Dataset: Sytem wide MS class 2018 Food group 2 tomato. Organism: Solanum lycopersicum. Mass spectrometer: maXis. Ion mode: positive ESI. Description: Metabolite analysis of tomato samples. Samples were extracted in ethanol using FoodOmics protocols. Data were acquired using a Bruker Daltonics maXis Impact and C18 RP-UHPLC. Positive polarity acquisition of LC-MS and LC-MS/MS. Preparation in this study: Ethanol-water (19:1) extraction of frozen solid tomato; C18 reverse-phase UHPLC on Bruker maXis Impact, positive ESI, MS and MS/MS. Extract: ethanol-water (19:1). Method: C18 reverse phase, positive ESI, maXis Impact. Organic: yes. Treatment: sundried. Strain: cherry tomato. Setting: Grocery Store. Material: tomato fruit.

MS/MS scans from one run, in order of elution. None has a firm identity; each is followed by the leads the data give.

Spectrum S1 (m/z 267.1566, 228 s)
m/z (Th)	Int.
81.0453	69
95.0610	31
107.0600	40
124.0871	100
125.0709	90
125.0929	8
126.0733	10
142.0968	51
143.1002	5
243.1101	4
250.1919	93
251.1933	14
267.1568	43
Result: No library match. No confident formula. Fragments with one fitting formula: 124.0871 C6H10N3+, 107.0600 C6H7N2+.

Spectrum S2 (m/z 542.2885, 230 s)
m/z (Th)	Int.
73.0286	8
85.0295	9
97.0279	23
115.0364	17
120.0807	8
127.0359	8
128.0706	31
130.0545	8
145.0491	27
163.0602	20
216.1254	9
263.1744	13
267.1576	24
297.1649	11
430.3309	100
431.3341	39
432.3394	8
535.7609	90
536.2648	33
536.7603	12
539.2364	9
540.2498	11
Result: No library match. No confident formula. Fragments with one fitting formula: 163.0602 C6H11O5+, 128.0706 C6H10NO2+, 120.0807 C8H10N+, 73.0286 C3H5O2+.

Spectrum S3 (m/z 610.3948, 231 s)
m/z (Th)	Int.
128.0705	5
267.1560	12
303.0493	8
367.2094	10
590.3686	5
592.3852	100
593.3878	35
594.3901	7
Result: Ion C33H56NO9+, likely [M+H]+ of C33H55NO9; structure open. Class: Steroids and steroid derivatives. A better scan would help confirm this.
Candidates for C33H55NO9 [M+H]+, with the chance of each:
- CC1C2C(CC3C4CCC5CC(OC6OC(CO)C(O)C(O)C6O)CCC5(C)C4CCC32C)OC12NCC(CO)CC2O (in silico) (15%)
- something else (85%)
Peak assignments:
- 592.3852: C33H54NO8+
- 303.0493: C15H11O7+
- 128.0705: C6H10NO2+

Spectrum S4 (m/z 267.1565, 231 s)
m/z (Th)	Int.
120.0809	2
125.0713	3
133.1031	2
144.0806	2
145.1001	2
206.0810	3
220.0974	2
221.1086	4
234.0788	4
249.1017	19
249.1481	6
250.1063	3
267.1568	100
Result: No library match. No confident formula. Fragments with one fitting formula: 144.0806 C10H10N+, 120.0809 C8H10N+.

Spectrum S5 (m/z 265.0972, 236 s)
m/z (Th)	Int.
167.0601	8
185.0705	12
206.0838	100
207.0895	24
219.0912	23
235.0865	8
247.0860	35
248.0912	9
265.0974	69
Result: [M+H]+ of C16H12N2O2, probably Perlolyrine, OCc1ccc(-c2nccc3c2[nH]c2ccccc23)o1.
Candidates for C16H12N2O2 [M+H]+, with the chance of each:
- Perlolyrine, OCc1ccc(-c2nccc3c2[nH]c2ccccc23)o1 (74%)
- something else (26%)
Peak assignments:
- 265.0974: C16H13N2O2+ precursor
- 247.0860: C16H11N2O+
- 235.0865: C15H11N2O+
- 219.0912: C15H11N2+
- 206.0838: C14H10N2+•
- 185.0705: C11H9N2O+
- 167.0601: C11H7N2+ (piece *c1nccc2c1[nH]c1ccccc12)

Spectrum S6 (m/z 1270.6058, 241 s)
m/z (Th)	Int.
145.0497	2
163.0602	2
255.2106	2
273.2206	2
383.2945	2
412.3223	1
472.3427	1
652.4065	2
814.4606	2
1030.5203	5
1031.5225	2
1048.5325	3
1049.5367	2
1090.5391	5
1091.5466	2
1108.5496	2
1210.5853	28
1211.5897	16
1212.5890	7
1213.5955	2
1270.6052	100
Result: Ion C58H96NO29+, likely [M+H]+ of C58H95NO29; structure open. Class: Steroids and steroid derivatives.
Candidates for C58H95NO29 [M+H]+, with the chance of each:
- Esculeoside A, CC(=O)OC1CC(COC2OC(CO)C(O)C(O)C2O)CNC12OC1CC3C4CCC5CC(OC6OC(CO)C(OC7OC(CO)C(O)C(OC8OCC(O)C(O)C8O)C7OC7OC(CO)C(O)C(O)C7O)C(O)C6O)CCC5(C)C4CCC3(C)C1C2C (47%)
- CC(=O)OC1C(OC2OC(CO)C(O)C(O)C2O)C(C)CNC12OC1CC3C4CCC5CC(OC6OC(CO)C(OC7OC(CO)C(O)C(OC8OCC(O)C(O)C8O)C7OC7OC(CO)C(O)C(O)C7O)C(O)C6O)CCC5(C)C4CCC3(C)C1C2C (9%)
- CC(=O)OC1CC(COC2OC(CO)C(O)C(O)C2O)CNC12OC1CC3C4CCC5CC(OC6OC(CO)C(OC7OC(CO)C(OC8OCC(O)C(O)C8O)C(O)C7OC7OC(CO)C(O)C(O)C7O)C(O)C6O)CCC5(C)C4CCC3(C)C1C2C (9%)
- CC(=O)OC1CC(COC2OC(CO)C(O)C(O)C2O)CNC12OC1CC3C4CCC5CC(OC6OC(CO)C(OC7OC(CO)C(O)C(O)C7OC7OC(CO)C(O)C(OC8OCC(O)C(O)C8O)C7O)C(O)C6O)CCC5(C)C4CCC3(C)C1C2C (6%)
- something else (29%)
Peak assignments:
- 1270.6052: C58H96NO29+ precursor
- 1211.5897: C56H93NO27+•
- 1210.5853: C56H92NO27+
- 1091.5466: C49H87O26+
- 1049.5367: C47H85O25+
- 1048.5325: C50H82NO22+
- 1030.5203: C50H80NO21+
- 814.4606: C41H68NO15+
- 472.3427: C29H46NO4+
- 412.3223: C27H42NO2+
- 383.2945: C26H39O2+
- 273.2206: C19H29O+
- 255.2106: C19H27+
- 163.0602: C6H11O5+
- 145.0497: C6H9O4+

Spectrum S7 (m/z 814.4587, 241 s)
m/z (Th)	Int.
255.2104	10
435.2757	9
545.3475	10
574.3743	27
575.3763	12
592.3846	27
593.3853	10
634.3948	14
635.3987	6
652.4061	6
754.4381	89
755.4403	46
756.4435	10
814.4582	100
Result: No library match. No confident formula. Losses from the precursor: C2H4O2 to 754.4381, C6H12O6 to 634.3948.

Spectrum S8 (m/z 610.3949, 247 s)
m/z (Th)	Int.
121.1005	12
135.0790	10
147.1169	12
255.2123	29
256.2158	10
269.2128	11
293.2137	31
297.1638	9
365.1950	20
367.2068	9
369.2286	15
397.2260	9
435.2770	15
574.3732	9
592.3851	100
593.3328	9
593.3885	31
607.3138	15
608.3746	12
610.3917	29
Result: Tentative composition C33H56NO9+.
Peak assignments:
- 610.3917: C33H56NO9+ precursor
- 592.3851: C33H54NO8+
- 574.3732: C33H52NO7+
- 369.2286: C20H33O6+
- 365.1950: C20H29O6+
- 297.1638: C23H21+
- 293.2137: C21H27N+•
- 269.2128: C19H27N+•
- 147.1169: C11H15+
- 121.1005: C9H13+

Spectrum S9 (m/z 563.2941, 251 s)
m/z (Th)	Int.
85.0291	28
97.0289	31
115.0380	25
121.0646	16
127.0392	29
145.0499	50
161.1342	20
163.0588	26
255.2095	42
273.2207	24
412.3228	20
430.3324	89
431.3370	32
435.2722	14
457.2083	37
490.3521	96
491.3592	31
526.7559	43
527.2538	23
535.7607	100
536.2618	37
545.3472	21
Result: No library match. No confident formula. Fragments with one fitting formula: 145.0499 C6H9O4+, 127.0392 C6H7O3+, 121.0646 C8H9O+, 97.0289 C5H5O2+.

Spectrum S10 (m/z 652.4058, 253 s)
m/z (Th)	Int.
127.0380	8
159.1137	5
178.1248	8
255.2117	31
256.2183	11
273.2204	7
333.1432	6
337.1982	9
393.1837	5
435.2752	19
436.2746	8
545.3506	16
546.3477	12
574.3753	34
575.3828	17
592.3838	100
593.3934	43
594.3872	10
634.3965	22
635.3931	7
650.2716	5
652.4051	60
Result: Ion C35H58NO10+, likely [M+H]+ of C35H57NO10; structure open.
Candidates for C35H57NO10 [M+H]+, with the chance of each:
- CC(=O)OC1CC(CO)CNC12OC1CC3C4CCC5CC(OC6OC(CO)C(O)C(O)C6O)CCC5(C)C4CCC3(C)C1C2C (in silico) (21%)
- something else (79%)
Peak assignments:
- 652.4051: C35H58NO10+ precursor
- 634.3965: C35H56NO9+
- 593.3934: C33H55NO8+•
- 592.3838: C33H54NO8+
- 575.3828: C33H53NO7+•
- 574.3753: C33H52NO7+
- 435.2752: C25H39O6+
- 273.2204: C19H29O+
- 256.2183: C19H28+•
- 255.2117: C19H27+
- 127.0380: C6H7O3+

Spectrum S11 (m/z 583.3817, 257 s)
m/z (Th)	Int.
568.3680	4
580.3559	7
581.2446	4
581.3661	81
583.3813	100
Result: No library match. No confident formula.

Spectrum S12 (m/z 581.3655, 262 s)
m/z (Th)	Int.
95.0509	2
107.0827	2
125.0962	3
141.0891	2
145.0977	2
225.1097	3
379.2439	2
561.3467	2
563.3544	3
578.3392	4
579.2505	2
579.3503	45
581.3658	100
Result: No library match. No confident formula. Fragments with one fitting formula: 125.0962 C8H13O+.

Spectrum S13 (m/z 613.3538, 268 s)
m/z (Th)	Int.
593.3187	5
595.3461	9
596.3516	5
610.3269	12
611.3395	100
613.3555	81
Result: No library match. Formula candidates: C36H53O6S+, score 0.23.

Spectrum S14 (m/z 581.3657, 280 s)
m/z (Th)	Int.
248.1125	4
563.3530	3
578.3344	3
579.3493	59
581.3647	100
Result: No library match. No confident formula.

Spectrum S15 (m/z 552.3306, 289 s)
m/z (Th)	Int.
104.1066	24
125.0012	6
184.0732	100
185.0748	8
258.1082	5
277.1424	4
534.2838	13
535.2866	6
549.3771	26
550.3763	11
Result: Tentative composition C26H51NO9P+. The call may need more than this one scan.
Peak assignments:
- 277.1424: C16H21O4+
- 184.0732: C5H15NO4P+
- 104.1066: C5H14NO+

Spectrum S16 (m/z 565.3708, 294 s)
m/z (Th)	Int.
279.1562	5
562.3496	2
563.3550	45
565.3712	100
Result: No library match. Formula candidates: C30H54NaO8+, score 0.35.

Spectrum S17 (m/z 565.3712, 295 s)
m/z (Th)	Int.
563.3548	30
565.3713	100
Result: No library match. No confident formula.

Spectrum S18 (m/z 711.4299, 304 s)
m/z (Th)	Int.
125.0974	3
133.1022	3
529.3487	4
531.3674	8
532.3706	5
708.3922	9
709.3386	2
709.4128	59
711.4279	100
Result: Tentative composition C36H64NaO12+.

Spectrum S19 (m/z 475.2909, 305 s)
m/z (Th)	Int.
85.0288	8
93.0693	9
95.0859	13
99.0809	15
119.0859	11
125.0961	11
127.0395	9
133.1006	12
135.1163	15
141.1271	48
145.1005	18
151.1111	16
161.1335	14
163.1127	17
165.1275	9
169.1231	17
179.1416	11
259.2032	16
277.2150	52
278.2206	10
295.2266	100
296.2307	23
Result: Tentative composition C24H43O9+.
Peak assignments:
- 295.2266: C18H31O3+
- 169.1231: C10H17O2+
- 165.1275: C11H17O+
- 163.1127: C11H15O+
- 151.1111: C10H15O+
- 145.1005: C11H13+
- 141.1271: C9H17O+
- 135.1163: C10H15+
- 133.1006: C10H13+
- 127.0395: C6H7O3+
- 125.0961: C8H13O+
- 119.0859: C9H11+
- 99.0809: C6H11O+
- 95.0859: C7H11+
- 93.0693: C7H9+
- 85.0288: C4H5O2+

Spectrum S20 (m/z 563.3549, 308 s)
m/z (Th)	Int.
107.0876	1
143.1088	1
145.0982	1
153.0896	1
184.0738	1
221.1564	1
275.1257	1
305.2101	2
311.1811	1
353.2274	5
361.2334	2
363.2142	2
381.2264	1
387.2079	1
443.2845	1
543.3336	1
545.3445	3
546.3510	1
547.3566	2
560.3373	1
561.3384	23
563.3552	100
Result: Tentative composition C30H52NaO8+.

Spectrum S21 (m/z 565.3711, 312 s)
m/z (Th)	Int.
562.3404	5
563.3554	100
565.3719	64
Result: Tentative composition C30H54NaO8+. This ion alone may not settle the call.

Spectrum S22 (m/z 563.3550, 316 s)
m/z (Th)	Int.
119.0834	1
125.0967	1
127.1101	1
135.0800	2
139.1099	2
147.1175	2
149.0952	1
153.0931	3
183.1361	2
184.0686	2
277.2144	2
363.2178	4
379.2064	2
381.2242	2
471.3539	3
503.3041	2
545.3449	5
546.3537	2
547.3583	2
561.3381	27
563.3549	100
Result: Tentative composition C30H52NaO8+. A better scan would help confirm this.
